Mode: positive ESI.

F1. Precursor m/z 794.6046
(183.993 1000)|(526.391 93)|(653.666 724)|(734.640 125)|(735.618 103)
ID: Ion formula probably C46H85NO7P+. This scan alone may not settle the call. RT = 57.7 min

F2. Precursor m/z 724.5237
(93.069 126) <C7H9+>|(95.085 222) <C7H11+>|(97.065 150) <C6H9O+>|(97.101 107) <C7H13+>|(107.085 111) <C8H11+>|(109.101 144) <C8H13+>|(120.966 1000)|(121.101 204) <C9H13+>|(135.117 176) <C10H15+>|(145.998 129) <C2H6NNaO3P+>|(164.008 709) <C2H8NNaO4P+>|(176.992 134) <C3H7NaO5P+>|(184.073 235)|(185.077 99)|(279.268 541) <C19H35O+>|(417.237 104) <C19H39NaO6P+>|(441.237 271) <C21H39NaO6P+>|(681.482 107) <C37H71NaO7P+ (loss of C2H5N)>
ID: Composition C39H76NNaO7P+; not identified further. Class: Glycerophospholipids. RT = 57.8 min

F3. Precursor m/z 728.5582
(339.299 229)|(390.276 1000) <C20H41NO4P+>|(710.568 105)
ID: Likely the lipid PE O-36:3 (C41H78NO7P, [M+H]+). This scan alone may not settle the call. RT = 57.8 min

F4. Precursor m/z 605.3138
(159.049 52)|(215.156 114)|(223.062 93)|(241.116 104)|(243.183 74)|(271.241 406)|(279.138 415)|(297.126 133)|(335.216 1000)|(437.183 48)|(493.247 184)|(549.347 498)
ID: Composition C33H51O6P2+; not identified further. This scan alone may not settle the call. RT = 57.9 min

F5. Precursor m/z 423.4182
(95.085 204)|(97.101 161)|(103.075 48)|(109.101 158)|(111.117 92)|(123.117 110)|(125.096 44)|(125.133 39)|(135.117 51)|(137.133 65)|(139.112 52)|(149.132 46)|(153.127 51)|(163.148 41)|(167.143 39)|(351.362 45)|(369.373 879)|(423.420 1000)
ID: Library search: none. Candidate ion formulas, none certain: C28H55O2+, score 0.88. If right, neutral C28H54O2, [M+H]+. If C28H55O2+: fragment formulas: 369.373 C24H49O2+, 351.362 C24H47O+, 167.143 C11H19O+, 163.148 C12H19+, 153.127 C10H17O+, 149.132 C11H17+, 139.112 C9H15O+, 137.133 C10H17+, 135.117 C10H15+, 125.133 C9H17+, 125.096 C8H13O+, 123.117 C9H15+, 111.117 C8H15+, 109.101 C8H13+, 103.075 C5H11O2+, 97.101 C7H13+, 95.085 C7H11+. RT = 57.9 min

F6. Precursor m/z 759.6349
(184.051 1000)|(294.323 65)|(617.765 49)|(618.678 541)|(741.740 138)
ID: A weak lead: SM 38:1;O2, C43H87N2O6P, [M+H]+. This scan alone may not settle the call. RT = 57.9 min

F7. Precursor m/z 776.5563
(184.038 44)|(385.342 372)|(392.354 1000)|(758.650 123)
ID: Composition C45H79NO7P+; not identified further. This scan alone may not settle the call. RT = 57.9 min

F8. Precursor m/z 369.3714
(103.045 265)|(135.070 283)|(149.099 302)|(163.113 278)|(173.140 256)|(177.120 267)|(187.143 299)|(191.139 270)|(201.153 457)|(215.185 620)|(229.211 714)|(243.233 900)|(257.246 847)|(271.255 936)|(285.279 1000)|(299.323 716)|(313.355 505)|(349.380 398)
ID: Ion formula probably C24H49O2+. Some main peaks are unassigned, so the spectrum may be mixed. RT = 57.9 min

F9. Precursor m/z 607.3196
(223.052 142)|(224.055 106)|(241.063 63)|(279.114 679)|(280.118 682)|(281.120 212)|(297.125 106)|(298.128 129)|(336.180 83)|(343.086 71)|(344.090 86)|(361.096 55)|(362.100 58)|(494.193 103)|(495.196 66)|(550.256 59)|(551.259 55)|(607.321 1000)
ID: Ion formula probably C33H51O6P2+. What was isolated is the M+2 isotope of that ion. RT = 57.9 min

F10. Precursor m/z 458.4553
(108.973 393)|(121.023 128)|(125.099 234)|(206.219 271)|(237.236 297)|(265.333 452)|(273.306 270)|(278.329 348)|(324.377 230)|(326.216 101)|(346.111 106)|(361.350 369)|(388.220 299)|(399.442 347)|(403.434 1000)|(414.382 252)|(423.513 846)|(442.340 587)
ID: Ion formula probably C28H60NO3+. This scan alone may not settle the call. Some main peaks are unassigned, so the spectrum may be mixed. RT = 58.0 min

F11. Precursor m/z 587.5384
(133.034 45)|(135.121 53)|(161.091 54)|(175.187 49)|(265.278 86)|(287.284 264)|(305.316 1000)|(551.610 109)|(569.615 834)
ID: Ion formula probably C39H71O3+. This scan alone may not settle the call. Some main peaks are unassigned, so the spectrum may be mixed. RT = 58.0 min

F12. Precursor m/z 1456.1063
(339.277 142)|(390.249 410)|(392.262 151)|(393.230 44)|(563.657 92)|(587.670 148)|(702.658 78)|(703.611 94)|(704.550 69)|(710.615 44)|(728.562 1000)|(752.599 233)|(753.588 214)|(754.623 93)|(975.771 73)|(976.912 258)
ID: Ion formula probably C82H157N2O14P2+. Another ion of the same compound would help confirm this. Some main peaks are unassigned, so the spectrum may be mixed. RT = 58.1 min

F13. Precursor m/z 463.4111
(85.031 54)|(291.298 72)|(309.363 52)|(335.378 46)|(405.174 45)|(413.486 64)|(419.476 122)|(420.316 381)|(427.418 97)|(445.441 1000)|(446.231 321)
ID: Ion formula probably C28H56NaO3+. Another ion of the same compound would help confirm this. Some main peaks are unassigned, so the spectrum may be mixed. RT = 58.1 min

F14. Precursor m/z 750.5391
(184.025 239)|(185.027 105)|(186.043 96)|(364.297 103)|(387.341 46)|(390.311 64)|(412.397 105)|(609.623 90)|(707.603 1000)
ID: Composition C41H78NNaO7P+; not identified further. This scan alone may not settle the call. Some main peaks are unassigned, so the spectrum may be mixed. RT = 58.2 min

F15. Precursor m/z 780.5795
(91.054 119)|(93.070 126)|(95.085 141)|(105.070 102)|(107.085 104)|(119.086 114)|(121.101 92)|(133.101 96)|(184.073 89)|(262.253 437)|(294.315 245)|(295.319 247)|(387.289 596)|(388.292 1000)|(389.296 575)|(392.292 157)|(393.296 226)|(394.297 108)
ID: Ion formula probably C45H81NO7P+. What was isolated is the M+2 isotope of that ion. RT = 58.4 min

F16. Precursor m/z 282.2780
(95.085 72) <C7H11+>|(97.101 127) <C7H13+>|(100.075 57) <C5H10NO+>|(109.101 70) <C8H13+>|(111.117 82) <C8H15+>|(114.091 103) <C6H12NO+>|(121.101 78) <C9H13+>|(128.107 82) <C7H14NO+>|(135.117 107) <C10H15+>|(139.112 47) <C9H15O+>|(142.123 62) <C8H16NO+>|(149.132 95) <C11H17+>|(156.138 52) <C9H18NO+>|(163.148 69)|(177.164 51)|(247.242 341) <C18H31+ (loss of H2O + NH3)>|(265.252 305) <C18H33O+ (loss of NH3)>|(282.279 1000) <C18H36NO+ (precursor)>
ID: A weak lead: FA 18:1 amide, C18H35NO, [M+H]+. RT = 58.5 min

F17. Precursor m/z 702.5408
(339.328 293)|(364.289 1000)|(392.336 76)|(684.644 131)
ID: A weak lead: PE 34:0, C39H78NO8P, [M+H-H2O]+. RT = 58.5 min

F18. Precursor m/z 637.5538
(91.054 122) <C7H7+>|(93.070 286) <C7H9+>|(95.085 354) <C7H11+>|(97.064 189) <C6H9O+>|(97.101 147) <C7H13+>|(105.070 102) <C8H9+>|(107.085 204) <C8H11+>|(109.101 258) <C8H13+>|(119.085 104) <C9H11+>|(121.101 313) <C9H13+>|(123.117 86) <C9H15+>|(131.085 132) <C10H11+>|(133.101 79) <C10H13+>|(135.117 226) <C10H15+>|(307.299 1000) <C21H39O+>|(581.243 81)|(619.545 82) <C43H71O2+ (loss of H2O)>|(637.556 460) <C43H73O3+ (precursor)>
ID: Ion formula probably C43H73O3+. RT = 58.5 min

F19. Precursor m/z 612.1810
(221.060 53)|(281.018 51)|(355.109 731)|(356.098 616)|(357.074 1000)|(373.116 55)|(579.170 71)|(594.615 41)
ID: Reads as siloxane background ion. This scan alone may not settle the call. RT = 58.6 min

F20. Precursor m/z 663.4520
(439.203 139) <C26H32O4P+>|(495.266 1000) <C30H40O4P+>|(551.329 782) <C34H48O4P+>|(607.391 229) <C38H56O4P+ (loss of C4H8)>
ID: [M+H]+ of C42H63O4P; probably Tris(2,4-di-tert-butylphenyl)phosphate, CC(C)(C)c1ccc(OP(=O)(Oc2ccc(C(C)(C)C)cc2C(C)(C)C)Oc2ccc(C(C)(C)C)cc2C(C)(C)C)c(C(C)(C)C)c1 or a near isomer. Class: Organic phosphoric acids and derivatives. RT = 58.7 min.
Ranked candidates for C42H63O4P [M+H]+: Tris(2,4-di-tert-butylphenyl)phosphate, CC(C)(C)c1ccc(OP(=O)(Oc2ccc(C(C)(C)C)cc2C(C)(C)C)Oc2ccc(C(C)(C)C)cc2C(C)(C)C)c(C(C)(C)C)c1 0.40 | tris(3,5-ditert-butylphenyl) phosphate, CC(C)(C)c1cc(OP(=O)(Oc2cc(C(C)(C)C)cc(C(C)(C)C)c2)Oc2cc(C(C)(C)C)cc(C(C)(C)C)c2)cc(C(C)(C)C)c1 0.04 | none of these 0.56

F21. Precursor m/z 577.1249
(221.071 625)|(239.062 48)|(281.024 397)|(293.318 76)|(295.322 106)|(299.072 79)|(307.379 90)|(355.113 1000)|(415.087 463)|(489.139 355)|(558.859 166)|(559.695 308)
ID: Reads as siloxane background ion. This scan alone may not settle the call. RT = 58.7 min

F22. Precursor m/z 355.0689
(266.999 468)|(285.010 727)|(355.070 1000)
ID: Reads as siloxane background ion. RT = 58.7 min

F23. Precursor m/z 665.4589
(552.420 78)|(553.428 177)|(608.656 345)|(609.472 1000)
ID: Composition C42H64O4P+; not identified further. What was isolated is the M+2 isotope of that ion. RT = 58.7 min

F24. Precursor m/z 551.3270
(383.141 112) <C22H24O4P+>|(439.203 537) <C26H32O4P+>|(495.265 1000) <C30H40O4P+ (loss of C4H8)>|(551.329 62) <C34H48O4P+ (precursor)>
ID: [M+H]+ of C34H47O4P; best candidate, uncertain: bis(2,4-ditert-butylphenyl) phenyl phosphate, CC(C)(C)c1ccc(OP(=O)(Oc2ccccc2)Oc2ccc(C(C)(C)C)cc2C(C)(C)C)c(C(C)(C)C)c1. Class: Organic phosphoric acids and derivatives. RT = 58.8 min.
Ranked candidates for C34H47O4P [M+H]+: bis(2,4-ditert-butylphenyl) phenyl phosphate, CC(C)(C)c1ccc(OP(=O)(Oc2ccccc2)Oc2ccc(C(C)(C)C)cc2C(C)(C)C)c(C(C)(C)C)c1 0.54 | none of these 0.46

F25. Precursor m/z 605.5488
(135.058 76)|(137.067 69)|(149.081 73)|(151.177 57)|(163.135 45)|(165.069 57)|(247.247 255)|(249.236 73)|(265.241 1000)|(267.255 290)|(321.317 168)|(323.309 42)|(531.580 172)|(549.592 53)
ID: Ion formula probably C39H73O4+. Some main peaks are unassigned, so the spectrum may be mixed. RT = 58.9 min

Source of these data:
Organism or sample type: Homo sapiens
Acquired on: LTQ Orbitrap Velos
Preparation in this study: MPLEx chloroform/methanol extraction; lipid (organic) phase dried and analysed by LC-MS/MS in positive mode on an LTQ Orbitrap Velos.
Sample metadata: method: lipidomics, positive mode; treatment: mock infection; time: 3 hours; material: Calu-3 2B4 cells
Dataset: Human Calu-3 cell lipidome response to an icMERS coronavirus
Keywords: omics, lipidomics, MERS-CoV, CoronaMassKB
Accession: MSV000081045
